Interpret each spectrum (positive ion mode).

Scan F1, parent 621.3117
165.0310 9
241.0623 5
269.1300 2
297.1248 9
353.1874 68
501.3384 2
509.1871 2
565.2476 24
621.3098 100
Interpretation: Ion formula probably C33H51O7P2+. Retention 21.7 min.
Structure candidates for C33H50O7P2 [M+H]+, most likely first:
- CC(C)(C)c1ccc(OP2(=O)OCC3(CO2)COP(=O)(c2ccc(C(C)(C)C)cc2C(C)(C)C)OC3)c(C(C)(C)C)c1 (in silico): 14%
- something else: 86%
Peak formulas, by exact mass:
- m/z 621.3098 C33H51O7P2+ (precursor)
- m/z 565.2476 C29H43O7P2+ loss of C4H8
- m/z 353.1874 C19H30O4P+
- m/z 297.1248 C15H22O4P+
- m/z 241.0623 C11H14O4P+
- m/z 165.0310 C5H10O4P+

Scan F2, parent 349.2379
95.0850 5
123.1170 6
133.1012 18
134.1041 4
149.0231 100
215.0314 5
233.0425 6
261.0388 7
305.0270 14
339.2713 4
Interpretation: Candidate ion formulas, none certain: C21H33O4+, score 0.51. The first would be C21H32O4 as [M+H]+. Assuming C21H33O4+: main product ions: 149.0231 C8H5O3+, 133.1012 C10H13+, 123.1170 C9H15+, 95.0850 C7H11+. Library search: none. Retention 22.3 min.

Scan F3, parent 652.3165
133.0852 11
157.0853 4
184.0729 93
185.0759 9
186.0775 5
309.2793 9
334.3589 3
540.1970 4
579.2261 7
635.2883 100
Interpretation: Mass differences fit NH3 to 635.2883. No formula scored well. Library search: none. Retention 22.3 min.

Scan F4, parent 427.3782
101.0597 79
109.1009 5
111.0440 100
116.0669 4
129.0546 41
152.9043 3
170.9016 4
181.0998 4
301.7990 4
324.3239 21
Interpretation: Ion C26H51O4+, likely [M+H]+ of C26H50O4; structure open. Retention 22.4 min.
Structure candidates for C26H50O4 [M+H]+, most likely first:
- bis(8-methylnonyl) hexanedioate, CC(C)CCCCCCCOC(=O)CCCCC(=O)OCCCCCCCC(C)C: 21%
- didecyl hexanedioate, CCCCCCCCCCOC(=O)CCCCC(=O)OCCCCCCCCCC: 8%
- bis(5-methyl-2-propan-2-ylhexyl) hexanedioate, CC(C)CCC(COC(=O)CCCCC(=O)OCC(CCC(C)C)C(C)C)C(C)C: 3%
- something else: 68%
Peak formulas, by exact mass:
- m/z 129.0546 C6H9O3+
- m/z 111.0440 C6H7O2+
- m/z 109.1009 C8H13+
- m/z 101.0597 C5H9O2+

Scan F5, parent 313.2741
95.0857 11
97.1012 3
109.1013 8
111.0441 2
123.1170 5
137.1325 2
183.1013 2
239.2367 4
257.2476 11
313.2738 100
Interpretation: Probably MG 16:0, C19H38O4, as [M+H-H2O]+. Retention 22.5 min.
Peak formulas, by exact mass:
- m/z 313.2738 C19H37O3+ (precursor)
- m/z 257.2476 C16H33O2+ loss of C3H4O
- m/z 239.2367 C16H31O+ loss of C3H6O2
- m/z 137.1325 C10H17+ loss of C9H20O3
- m/z 123.1170 C9H15+ loss of C10H22O3
- m/z 111.0441 C6H7O2+
- m/z 109.1013 C8H13+
- m/z 97.1012 C7H13+
- m/z 95.0857 C7H11+

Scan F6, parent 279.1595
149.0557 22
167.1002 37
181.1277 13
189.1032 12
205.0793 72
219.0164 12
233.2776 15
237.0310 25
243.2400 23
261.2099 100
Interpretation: Ion formula C16H23O4+; adduct and structure open. A better scan would help confirm this. Much of the strong signal is not assigned to this ion. Retention 22.5 min.

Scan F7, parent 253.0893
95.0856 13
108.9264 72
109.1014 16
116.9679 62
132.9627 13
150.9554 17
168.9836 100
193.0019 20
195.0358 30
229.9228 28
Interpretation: Low-mass fragments fit 109.1014 C8H13+, 95.0856 C7H11+. No formula scored well. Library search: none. Retention 22.6 min.

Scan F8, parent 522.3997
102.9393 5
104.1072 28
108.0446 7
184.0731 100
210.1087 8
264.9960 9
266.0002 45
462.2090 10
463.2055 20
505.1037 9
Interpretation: Low-mass fragments fit 108.0446 C6H6NO+, 104.1072 C5H14NO+. Commonly read as 104.1072 (choline), though other structures fit. No formula scored well. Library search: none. Retention 22.6 min.

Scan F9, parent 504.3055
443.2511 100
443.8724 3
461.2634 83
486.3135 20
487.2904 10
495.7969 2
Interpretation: A weak lead: LPE 18:0, C23H48NO7P, [M+Na]+. Retention 22.7 min.
Peak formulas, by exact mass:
- m/z 461.2634 C21H43NaO7P+ loss of C2H5N
- m/z 443.2511 C21H41NaO6P+ loss of C2H7NO

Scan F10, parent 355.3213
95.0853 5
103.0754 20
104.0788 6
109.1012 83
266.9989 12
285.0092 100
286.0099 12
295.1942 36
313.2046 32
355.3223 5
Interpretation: Low-mass fragments fit 109.1012 C8H13+, 103.0754 C5H11O2+, 95.0853 C7H11+. No formula scored well. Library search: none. Retention 22.7 min.

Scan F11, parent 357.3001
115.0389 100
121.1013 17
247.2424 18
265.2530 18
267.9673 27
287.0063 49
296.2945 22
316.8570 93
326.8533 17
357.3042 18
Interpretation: Ion C21H41O4+, likely [M+H]+ of C21H40O4; structure open. Retention 23.1 min.

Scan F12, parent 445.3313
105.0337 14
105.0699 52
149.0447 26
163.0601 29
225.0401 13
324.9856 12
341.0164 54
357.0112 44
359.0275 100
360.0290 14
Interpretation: Likely siloxane background ion. Retention 23.1 min.

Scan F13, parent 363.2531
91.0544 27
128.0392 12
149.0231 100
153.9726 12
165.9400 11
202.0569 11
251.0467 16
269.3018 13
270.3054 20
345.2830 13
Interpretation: Ion formula probably C22H35O4+. Retention 23.2 min.

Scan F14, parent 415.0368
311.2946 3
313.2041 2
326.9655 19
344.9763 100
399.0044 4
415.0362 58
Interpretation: Ion formula probably C23H12O6P+. Possibly formed in the source. Retention 23.2 min.

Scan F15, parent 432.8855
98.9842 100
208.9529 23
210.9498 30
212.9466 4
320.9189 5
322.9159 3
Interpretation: Likely inorganic or metal-containing ion. Retention 23.3 min.

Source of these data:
Source: Homo sapiens
Instrument: LTQ Orbitrap Velos
Study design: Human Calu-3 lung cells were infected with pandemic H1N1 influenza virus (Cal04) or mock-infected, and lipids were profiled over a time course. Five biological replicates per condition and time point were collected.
Strain: Calu-3
Treatment: pandemic H1N1 influenza virus (Cal04)
Extract: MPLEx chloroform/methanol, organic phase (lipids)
Material: cultured lung cells, lipid extract
Method: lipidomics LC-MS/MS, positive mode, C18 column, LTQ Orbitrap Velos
Time: 48 h
Project: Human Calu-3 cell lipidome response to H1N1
Keywords: omics, lipidomics, H7N9
